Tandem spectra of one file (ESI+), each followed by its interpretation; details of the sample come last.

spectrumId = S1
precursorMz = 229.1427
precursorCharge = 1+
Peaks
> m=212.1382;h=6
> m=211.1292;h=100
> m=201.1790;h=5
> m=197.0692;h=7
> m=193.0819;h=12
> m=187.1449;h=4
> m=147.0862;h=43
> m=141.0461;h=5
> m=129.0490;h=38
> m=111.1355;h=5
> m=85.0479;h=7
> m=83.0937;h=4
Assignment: Ion formula probably C12H21O4+. A better scan would help confirm this. Eluted at 627 s.

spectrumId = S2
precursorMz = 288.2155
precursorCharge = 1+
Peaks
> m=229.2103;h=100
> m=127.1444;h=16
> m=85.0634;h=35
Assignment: Ion formula probably C15H30NO4+. Some main peaks are unassigned, so the spectrum may be mixed. Eluted at 628 s.

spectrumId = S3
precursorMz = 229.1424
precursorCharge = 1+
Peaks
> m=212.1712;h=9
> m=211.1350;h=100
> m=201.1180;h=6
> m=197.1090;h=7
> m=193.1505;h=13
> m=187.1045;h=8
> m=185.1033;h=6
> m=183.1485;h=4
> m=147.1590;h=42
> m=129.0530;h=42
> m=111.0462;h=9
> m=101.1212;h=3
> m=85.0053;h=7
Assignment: The ion is C12H21O4+. A better scan would help confirm this. Eluted at 628 s.

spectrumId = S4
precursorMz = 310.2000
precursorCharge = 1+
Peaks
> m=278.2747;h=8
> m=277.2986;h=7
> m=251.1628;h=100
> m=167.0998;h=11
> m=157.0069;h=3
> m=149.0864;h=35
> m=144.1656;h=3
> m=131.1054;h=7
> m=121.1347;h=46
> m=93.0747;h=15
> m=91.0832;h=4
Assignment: Ion formula probably C15H29NNaO4+. This ion alone may not settle the call. Some main peaks are unassigned, so the spectrum may be mixed. Eluted at 628 s.

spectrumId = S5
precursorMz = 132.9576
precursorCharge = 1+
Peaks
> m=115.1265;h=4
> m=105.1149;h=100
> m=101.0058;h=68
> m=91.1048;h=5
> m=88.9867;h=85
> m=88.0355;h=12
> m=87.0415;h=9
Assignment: Likely inorganic or metal-containing ion. A better scan would help confirm this. Eluted at 628 s.

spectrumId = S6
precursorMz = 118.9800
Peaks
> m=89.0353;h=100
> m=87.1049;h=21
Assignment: Likely inorganic or metal-containing ion. A better scan would help confirm this. Eluted at 628 s.

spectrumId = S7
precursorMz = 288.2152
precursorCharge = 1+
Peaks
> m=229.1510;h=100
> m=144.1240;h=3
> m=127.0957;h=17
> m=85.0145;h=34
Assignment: Ion formula probably C15H30NO4+. A better scan would help confirm this. Some main peaks are unassigned, so the spectrum may be mixed. Eluted at 629 s.

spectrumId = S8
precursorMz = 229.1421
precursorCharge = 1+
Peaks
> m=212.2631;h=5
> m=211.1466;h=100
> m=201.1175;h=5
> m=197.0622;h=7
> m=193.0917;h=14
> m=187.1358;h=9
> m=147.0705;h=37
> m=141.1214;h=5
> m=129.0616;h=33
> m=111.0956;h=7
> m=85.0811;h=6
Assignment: Ion formula probably C12H21O4+. A better scan would help confirm this. Some main peaks are unassigned, so the spectrum may be mixed. Eluted at 629 s.

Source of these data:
Source: Homo sapiens
Acquired on: LTQ Orbitrap Velos (Thermo Scientific)
Preparation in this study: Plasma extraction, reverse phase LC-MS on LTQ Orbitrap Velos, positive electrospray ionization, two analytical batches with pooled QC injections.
Material: maternal plasma
Project: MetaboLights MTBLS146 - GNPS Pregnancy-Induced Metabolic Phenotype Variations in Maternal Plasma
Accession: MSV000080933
